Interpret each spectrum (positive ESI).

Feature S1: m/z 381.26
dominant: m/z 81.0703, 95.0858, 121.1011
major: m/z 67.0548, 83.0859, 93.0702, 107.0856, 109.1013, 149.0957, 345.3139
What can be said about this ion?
By mass alone: 149.0957 C10H13O+, 109.1013 C8H13+, 107.0856 C8H11+, 95.0858 C7H11+, 93.0702 C7H9+. No formula scored well. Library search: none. RT 56.1 min.

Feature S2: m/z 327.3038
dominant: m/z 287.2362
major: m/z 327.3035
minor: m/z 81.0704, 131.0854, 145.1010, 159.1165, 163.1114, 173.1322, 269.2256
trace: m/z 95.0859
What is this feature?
By mass alone: 173.1322 C13H17+, 159.1165 C12H15+, 145.1010 C11H13+, 131.0854 C10H11+. No formula scored well. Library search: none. RT 56.1 min.

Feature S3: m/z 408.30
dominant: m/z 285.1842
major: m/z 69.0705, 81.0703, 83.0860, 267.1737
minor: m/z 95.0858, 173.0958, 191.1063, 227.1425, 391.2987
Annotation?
By mass alone: 95.0858 C7H11+. No formula scored well. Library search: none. RT 56.1 min.

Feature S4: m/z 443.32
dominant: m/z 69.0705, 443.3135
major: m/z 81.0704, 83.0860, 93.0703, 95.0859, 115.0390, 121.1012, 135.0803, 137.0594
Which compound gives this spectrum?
By mass alone: 135.0803 C9H11O+, 115.0390 C5H7O3+, 95.0859 C7H11+. No formula scored well. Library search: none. RT 56.1 min.

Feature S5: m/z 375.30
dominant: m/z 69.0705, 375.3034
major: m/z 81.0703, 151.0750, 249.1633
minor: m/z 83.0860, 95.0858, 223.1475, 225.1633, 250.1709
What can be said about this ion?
By mass alone: 95.0858 C7H11+. No formula scored well. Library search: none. RT 56.2 min.

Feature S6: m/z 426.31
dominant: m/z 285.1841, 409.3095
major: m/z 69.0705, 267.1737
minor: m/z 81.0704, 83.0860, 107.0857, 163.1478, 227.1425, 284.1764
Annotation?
By mass alone: 163.1478 C12H19+, 107.0857 C8H11+. No formula scored well. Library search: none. RT 56.2 min.

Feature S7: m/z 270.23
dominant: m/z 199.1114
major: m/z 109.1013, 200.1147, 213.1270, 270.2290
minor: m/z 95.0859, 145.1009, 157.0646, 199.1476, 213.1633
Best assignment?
No formula scored well. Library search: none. RT 56.2 min.

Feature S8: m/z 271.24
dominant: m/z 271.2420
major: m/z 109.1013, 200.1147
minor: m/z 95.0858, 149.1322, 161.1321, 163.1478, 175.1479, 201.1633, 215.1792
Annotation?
By mass alone: 163.1478 C12H19+, 161.1321 C12H17+, 149.1322 C11H17+, 109.1013 C8H13+, 95.0858 C7H11+. No formula scored well. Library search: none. RT 56.2 min.

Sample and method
Source: Aspergillus wentii
Acquired on: Q Exactive
Data set: FAC-MS A terreus
